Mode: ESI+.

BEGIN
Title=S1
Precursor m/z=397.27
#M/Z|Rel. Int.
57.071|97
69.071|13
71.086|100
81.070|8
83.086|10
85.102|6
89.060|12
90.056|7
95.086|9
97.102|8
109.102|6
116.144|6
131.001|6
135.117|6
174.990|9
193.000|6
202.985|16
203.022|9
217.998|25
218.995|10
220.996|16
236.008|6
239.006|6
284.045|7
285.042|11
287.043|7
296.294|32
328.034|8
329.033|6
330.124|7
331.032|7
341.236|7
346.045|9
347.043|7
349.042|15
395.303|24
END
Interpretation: Fragments with one fitting formula: 135.117 C10H15+, 116.144 C7H18N+, 109.102 C8H13+, 97.102 C7H13+, 95.086 C7H11+, 90.056 C3H8NO2+, 89.060 C4H9O2+, 85.102 C6H13+, 83.086 C6H11+, 81.070 C6H9+, 71.086 C5H11+, 69.071 C5H9+. Formula: undetermined. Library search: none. RT = 41.4 min

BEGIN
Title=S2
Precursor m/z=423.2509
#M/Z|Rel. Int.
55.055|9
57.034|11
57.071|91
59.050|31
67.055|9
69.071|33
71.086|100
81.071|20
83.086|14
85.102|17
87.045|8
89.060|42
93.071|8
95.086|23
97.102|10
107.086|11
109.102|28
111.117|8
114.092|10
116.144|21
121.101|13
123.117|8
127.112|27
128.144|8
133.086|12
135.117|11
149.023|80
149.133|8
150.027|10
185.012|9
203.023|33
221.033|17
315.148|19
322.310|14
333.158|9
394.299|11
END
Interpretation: Fragments with one fitting formula: 149.133 C11H17+, 135.117 C10H15+, 133.086 C6H13O3+, 128.144 C8H18N+, 127.112 C8H15O+, 123.117 C9H15+, 121.101 C9H13+, 116.144 C7H18N+, 114.092 C6H12NO+, 111.117 C8H15+, 109.102 C8H13+, 107.086 C8H11+, 97.102 C7H13+, 95.086 C7H11+, 93.071 C7H9+, 89.060 C4H9O2+, 87.045 C4H7O2+, 85.102 C6H13+, 83.086 C6H11+, 81.071 C6H9+, 71.086 C5H11+, 69.071 C5H9+, 67.055 C5H7+, 59.050 C3H7O+. Often a marker: 89.060 (polyethylene glycol unit); isomers are possible. Formula: undetermined. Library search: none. RT = 41.4 min

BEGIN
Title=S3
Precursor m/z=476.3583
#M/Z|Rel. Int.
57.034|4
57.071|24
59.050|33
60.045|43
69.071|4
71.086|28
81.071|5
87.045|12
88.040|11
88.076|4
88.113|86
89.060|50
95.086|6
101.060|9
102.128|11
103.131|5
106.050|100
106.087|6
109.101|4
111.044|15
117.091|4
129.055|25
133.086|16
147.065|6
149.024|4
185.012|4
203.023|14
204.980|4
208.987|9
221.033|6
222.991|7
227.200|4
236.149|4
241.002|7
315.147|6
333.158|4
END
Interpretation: Fragments with one fitting formula: 133.086 C6H13O3+, 129.055 C6H9O3+, 111.044 C6H7O2+, 106.087 C4H12NO2+, 106.050 C3H8NO3+, 102.128 C6H16N+, 101.060 C5H9O2+, 95.086 C7H11+, 89.060 C4H9O2+, 88.113 C5H14N+, 88.040 C3H6NO2+, 87.045 C4H7O2+, 71.086 C5H11+, 60.045 C2H6NO+, 59.050 C3H7O+. Often a marker: 133.086 (polyethylene glycol unit), 89.060 (polyethylene glycol unit); isomers are possible. Formula: undetermined. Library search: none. RT = 41.4 min

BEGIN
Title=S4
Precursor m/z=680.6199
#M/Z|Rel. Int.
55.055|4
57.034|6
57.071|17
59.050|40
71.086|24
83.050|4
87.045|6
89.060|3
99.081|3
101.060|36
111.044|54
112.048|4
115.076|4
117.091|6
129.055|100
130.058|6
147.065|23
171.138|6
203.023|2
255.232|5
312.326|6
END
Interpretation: Fragments with one fitting formula: 129.055 C6H9O3+, 117.091 C6H13O2+, 111.044 C6H7O2+, 101.060 C5H9O2+, 87.045 C4H7O2+, 71.086 C5H11+, 59.050 C3H7O+, 57.071 C4H9+, 57.034 C3H5O+. Formula: undetermined. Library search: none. RT = 41.4 min

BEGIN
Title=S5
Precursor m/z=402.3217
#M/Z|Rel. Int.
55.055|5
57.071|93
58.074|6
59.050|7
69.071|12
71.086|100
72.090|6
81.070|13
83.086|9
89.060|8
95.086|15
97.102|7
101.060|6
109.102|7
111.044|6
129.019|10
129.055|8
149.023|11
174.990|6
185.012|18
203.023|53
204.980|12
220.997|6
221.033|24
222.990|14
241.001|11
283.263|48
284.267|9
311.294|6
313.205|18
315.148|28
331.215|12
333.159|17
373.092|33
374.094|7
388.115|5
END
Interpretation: Fragments with one fitting formula: 111.044 C6H7O2+, 109.102 C8H13+, 101.060 C5H9O2+, 97.102 C7H13+, 95.086 C7H11+, 89.060 C4H9O2+, 83.086 C6H11+, 81.070 C6H9+, 71.086 C5H11+, 69.071 C5H9+, 59.050 C3H7O+, 55.055 C4H7+. Formula: undetermined. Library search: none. RT = 41.4 min

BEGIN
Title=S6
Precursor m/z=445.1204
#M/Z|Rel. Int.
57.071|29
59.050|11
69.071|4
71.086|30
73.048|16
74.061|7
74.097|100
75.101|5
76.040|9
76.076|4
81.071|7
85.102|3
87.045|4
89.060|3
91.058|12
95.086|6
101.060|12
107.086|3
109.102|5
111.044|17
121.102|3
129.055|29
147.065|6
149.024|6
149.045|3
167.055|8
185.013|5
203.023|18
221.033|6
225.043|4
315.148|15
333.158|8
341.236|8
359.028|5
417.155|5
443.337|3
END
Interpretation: Fragments with one fitting formula: 129.055 C6H9O3+, 111.044 C6H7O2+, 101.060 C5H9O2+, 95.086 C7H11+, 81.071 C6H9+, 76.040 C2H6NO2+, 74.097 C4H12N+, 74.061 C3H8NO+, 71.086 C5H11+, 59.050 C3H7O+. Formula: undetermined. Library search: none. RT = 41.4 min

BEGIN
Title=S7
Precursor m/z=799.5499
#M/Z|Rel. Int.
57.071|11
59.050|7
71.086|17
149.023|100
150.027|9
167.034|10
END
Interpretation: Fragments with one fitting formula: 71.086 C5H11+, 59.050 C3H7O+. Formula: undetermined. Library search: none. RT = 41.4 min

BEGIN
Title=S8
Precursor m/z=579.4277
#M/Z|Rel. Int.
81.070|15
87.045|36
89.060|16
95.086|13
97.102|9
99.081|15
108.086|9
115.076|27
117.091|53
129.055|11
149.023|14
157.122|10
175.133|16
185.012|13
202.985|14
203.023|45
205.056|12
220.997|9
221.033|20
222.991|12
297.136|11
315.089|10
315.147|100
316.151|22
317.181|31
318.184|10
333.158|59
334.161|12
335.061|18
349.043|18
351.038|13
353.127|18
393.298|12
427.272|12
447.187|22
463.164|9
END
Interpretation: Fragments with one fitting formula: 129.055 C6H9O3+, 117.091 C6H13O2+, 115.076 C6H11O2+, 99.081 C6H11O+, 97.102 C7H13+, 95.086 C7H11+, 89.060 C4H9O2+, 87.045 C4H7O2+, 81.070 C6H9+. Often a marker: 89.060 (polyethylene glycol unit); isomers are possible. Formula: undetermined. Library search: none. RT = 41.4 min

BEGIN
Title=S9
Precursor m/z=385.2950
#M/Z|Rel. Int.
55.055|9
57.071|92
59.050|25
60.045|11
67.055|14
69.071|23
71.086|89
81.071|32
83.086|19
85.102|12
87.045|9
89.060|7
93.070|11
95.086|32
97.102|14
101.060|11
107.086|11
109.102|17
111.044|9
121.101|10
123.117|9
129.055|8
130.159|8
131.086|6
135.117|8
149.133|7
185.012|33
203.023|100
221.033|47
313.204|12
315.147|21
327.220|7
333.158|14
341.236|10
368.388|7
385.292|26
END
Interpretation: Fragments with one fitting formula: 149.133 C11H17+, 135.117 C10H15+, 131.086 C10H11+, 130.159 C8H20N+, 129.055 C6H9O3+, 123.117 C9H15+, 121.101 C9H13+, 111.044 C6H7O2+, 109.102 C8H13+, 107.086 C8H11+, 101.060 C5H9O2+, 97.102 C7H13+, 95.086 C7H11+, 93.070 C7H9+, 89.060 C4H9O2+, 87.045 C4H7O2+, 85.102 C6H13+, 83.086 C6H11+, 81.071 C6H9+, 71.086 C5H11+, 69.071 C5H9+, 67.055 C5H7+, 60.045 C2H6NO+, 59.050 C3H7O+, 57.071 C4H9+. Formula: undetermined. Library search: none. RT = 41.4 min

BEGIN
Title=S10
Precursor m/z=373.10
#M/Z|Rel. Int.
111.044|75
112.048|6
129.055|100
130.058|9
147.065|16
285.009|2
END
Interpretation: Fragments with one fitting formula: 129.055 C6H9O3+, 111.044 C6H7O2+. Formula: undetermined. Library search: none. RT = 41.4 min

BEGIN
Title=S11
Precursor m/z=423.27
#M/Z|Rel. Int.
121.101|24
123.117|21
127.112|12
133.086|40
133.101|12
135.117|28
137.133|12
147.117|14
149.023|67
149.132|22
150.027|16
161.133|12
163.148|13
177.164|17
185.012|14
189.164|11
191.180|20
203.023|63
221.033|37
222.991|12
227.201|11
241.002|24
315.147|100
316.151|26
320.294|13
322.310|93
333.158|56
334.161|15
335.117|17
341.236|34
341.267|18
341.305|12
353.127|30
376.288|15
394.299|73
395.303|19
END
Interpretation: Fragments with one fitting formula: 163.148 C12H19+, 161.133 C12H17+, 149.132 C11H17+, 147.117 C11H15+, 137.133 C10H17+, 135.117 C10H15+, 133.086 C6H13O3+, 127.112 C8H15O+, 123.117 C9H15+, 121.101 C9H13+. Often a marker: 133.086 (polyethylene glycol unit); isomers are possible. Formula: undetermined. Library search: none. RT = 41.4 min

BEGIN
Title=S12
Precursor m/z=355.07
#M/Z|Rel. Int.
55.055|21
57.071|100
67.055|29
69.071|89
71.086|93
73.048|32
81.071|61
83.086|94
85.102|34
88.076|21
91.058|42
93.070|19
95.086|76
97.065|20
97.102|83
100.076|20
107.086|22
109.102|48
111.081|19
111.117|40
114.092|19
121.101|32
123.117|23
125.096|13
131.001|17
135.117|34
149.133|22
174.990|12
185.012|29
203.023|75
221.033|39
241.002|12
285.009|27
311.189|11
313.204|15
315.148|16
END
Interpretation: Fragments with one fitting formula: 149.133 C11H17+, 135.117 C10H15+, 125.096 C8H13O+, 123.117 C9H15+, 121.101 C9H13+, 114.092 C6H12NO+, 111.117 C8H15+, 111.081 C7H11O+, 109.102 C8H13+, 107.086 C8H11+, 100.076 C5H10NO+, 97.102 C7H13+, 97.065 C6H9O+, 95.086 C7H11+, 93.070 C7H9+, 88.076 C4H10NO+, 85.102 C6H13+, 83.086 C6H11+, 81.071 C6H9+, 71.086 C5H11+, 69.071 C5H9+, 67.055 C5H7+. Formula: undetermined. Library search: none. RT = 41.4 min

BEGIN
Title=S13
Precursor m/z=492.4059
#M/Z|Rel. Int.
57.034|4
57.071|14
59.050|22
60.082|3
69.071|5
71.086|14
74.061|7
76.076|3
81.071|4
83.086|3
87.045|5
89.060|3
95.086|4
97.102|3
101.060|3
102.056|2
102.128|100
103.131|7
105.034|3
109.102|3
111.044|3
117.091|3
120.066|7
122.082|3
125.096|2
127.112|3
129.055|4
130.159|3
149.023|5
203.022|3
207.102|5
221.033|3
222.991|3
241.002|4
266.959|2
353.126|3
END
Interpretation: Fragments with one fitting formula: 120.066 C4H10NO3+, 102.128 C6H16N+, 74.061 C3H8NO+, 71.086 C5H11+, 59.050 C3H7O+. Formula: undetermined. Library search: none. RT = 41.4 min

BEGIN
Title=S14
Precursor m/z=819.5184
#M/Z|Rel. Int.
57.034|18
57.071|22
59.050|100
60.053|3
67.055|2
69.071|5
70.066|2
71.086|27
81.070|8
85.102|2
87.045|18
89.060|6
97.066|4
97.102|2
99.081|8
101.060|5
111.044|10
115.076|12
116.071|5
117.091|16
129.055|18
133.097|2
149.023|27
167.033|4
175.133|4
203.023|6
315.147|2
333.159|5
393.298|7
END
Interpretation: Fragments with one fitting formula: 117.091 C6H13O2+, 115.076 C6H11O2+, 111.044 C6H7O2+, 101.060 C5H9O2+, 99.081 C6H11O+, 89.060 C4H9O2+, 87.045 C4H7O2+, 81.070 C6H9+, 71.086 C5H11+, 59.050 C3H7O+, 57.034 C3H5O+. Formula: undetermined. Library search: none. RT = 41.4 min

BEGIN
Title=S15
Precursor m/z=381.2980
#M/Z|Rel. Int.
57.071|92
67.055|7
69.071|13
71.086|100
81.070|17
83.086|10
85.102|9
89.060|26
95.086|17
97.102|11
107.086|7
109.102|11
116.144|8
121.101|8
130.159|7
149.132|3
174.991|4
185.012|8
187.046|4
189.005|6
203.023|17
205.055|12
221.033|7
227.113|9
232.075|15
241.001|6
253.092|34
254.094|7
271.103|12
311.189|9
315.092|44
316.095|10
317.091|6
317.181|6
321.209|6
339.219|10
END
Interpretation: Fragments with one fitting formula: 130.159 C8H20N+, 121.101 C9H13+, 116.144 C7H18N+, 109.102 C8H13+, 107.086 C8H11+, 97.102 C7H13+, 95.086 C7H11+, 89.060 C4H9O2+, 85.102 C6H13+, 83.086 C6H11+, 81.070 C6H9+, 71.086 C5H11+, 69.071 C5H9+, 67.055 C5H7+. Often a marker: 89.060 (polyethylene glycol unit); isomers are possible. Formula: undetermined. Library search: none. RT = 41.4 min

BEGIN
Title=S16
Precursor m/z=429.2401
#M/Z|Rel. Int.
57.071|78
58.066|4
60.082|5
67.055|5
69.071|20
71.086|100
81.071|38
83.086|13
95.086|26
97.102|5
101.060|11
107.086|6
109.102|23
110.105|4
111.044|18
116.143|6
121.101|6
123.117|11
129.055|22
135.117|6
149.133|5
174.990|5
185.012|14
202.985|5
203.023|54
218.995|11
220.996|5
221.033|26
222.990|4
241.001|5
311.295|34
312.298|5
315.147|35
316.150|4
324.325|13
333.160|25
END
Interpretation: Fragments with one fitting formula: 135.117 C10H15+, 123.117 C9H15+, 121.101 C9H13+, 116.143 C7H18N+, 111.044 C6H7O2+, 109.102 C8H13+, 107.086 C8H11+, 101.060 C5H9O2+, 95.086 C7H11+, 83.086 C6H11+, 81.071 C6H9+, 71.086 C5H11+, 69.071 C5H9+, 67.055 C5H7+. Formula: undetermined. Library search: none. RT = 41.4 min

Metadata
Sample origin: Theonella swinhoei
MS platform: Q Exactive
Preparation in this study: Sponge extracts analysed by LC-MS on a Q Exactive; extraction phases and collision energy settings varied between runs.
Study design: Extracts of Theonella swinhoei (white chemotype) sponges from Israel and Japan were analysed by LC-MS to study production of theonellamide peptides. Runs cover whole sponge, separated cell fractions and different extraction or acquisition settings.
Project: Theonella swinhoei (white chemotype)
